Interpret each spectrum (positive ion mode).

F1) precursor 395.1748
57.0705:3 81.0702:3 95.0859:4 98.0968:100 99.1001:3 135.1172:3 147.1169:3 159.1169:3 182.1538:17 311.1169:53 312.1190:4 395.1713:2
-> Low-mass fragments fit 98.0968 C6H12N+. Retention time: 5.6 min.

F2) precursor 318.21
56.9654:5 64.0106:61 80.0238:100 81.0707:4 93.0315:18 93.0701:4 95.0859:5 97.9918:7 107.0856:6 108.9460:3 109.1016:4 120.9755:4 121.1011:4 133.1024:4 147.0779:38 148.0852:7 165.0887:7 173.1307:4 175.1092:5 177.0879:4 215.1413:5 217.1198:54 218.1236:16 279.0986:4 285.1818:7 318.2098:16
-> Low-mass fragments fit 107.0856 C8H11+, 95.0859 C7H11+. Retention time: 5.7 min.

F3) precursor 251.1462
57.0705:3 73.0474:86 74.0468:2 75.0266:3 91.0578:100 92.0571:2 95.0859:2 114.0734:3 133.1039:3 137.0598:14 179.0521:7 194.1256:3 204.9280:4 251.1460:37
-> Reads as metal adduct ion. (p = 0.86). Retention time: 5.6 min.

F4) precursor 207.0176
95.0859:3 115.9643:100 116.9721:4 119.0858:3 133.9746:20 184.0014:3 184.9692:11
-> Reads as inorganic or metal-containing ion. This scan alone may not settle the call. (p = 0.78). Retention time: 5.6 min.

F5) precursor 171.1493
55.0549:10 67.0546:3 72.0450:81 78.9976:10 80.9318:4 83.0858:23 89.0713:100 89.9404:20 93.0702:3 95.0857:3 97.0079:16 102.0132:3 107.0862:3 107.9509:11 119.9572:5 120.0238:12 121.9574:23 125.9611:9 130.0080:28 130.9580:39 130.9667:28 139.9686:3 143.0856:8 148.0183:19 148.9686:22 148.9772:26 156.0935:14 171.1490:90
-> Low-mass fragments fit 89.0713 C3H9N2O+, 83.0858 C6H11+, 72.0450 C3H6NO+. Retention time: 5.7 min.

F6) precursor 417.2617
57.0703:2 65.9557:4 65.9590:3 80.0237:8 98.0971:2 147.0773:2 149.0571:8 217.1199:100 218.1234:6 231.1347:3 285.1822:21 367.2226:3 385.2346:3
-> No annotation. Retention time: 5.6 min.

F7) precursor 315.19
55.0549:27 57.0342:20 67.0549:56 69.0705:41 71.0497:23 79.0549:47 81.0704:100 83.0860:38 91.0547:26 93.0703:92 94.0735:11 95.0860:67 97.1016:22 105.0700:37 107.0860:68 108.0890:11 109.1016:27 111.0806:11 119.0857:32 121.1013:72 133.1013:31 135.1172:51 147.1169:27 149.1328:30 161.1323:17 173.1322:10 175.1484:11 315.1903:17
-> Low-mass fragments fit 161.1323 C12H17+, 149.1328 C11H17+, 147.1169 C11H15+, 135.1172 C10H15+, 119.0857 C9H11+, 111.0806 C7H11O+, 109.1016 C8H13+, 107.0860 C8H11+, 105.0700 C8H9+, 97.1016 C7H13+, 95.0860 C7H11+, 93.0703 C7H9+, 91.0547 C7H7+, 83.0860 C6H11+, 81.0704 C6H9+, 71.0497 C4H7O+. Commonly read as 91.0547 (benzyl or tropylium), though other structures fit. Retention time: 5.6 min.

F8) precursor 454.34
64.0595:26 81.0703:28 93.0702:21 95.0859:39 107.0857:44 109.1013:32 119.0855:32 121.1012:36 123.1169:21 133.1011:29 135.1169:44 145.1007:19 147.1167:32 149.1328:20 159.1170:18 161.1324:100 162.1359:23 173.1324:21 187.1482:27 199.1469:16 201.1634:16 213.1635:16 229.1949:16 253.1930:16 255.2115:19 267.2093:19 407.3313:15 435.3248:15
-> Ion C30H45O3+, likely [M+H-H2O]+ of C30H46O4; structure open. What was isolated is the M+1 isotope of that ion. (p = 0.72). Retention time: 5.6 min.

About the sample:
Species: Euphorbiaceae
Instrument: Q-Exactive Plus
Preparation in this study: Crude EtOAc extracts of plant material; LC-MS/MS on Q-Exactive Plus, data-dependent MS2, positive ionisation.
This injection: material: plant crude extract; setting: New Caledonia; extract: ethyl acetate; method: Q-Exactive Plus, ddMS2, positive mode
Title: New Caledonian Euphorbiaceae part2
Repository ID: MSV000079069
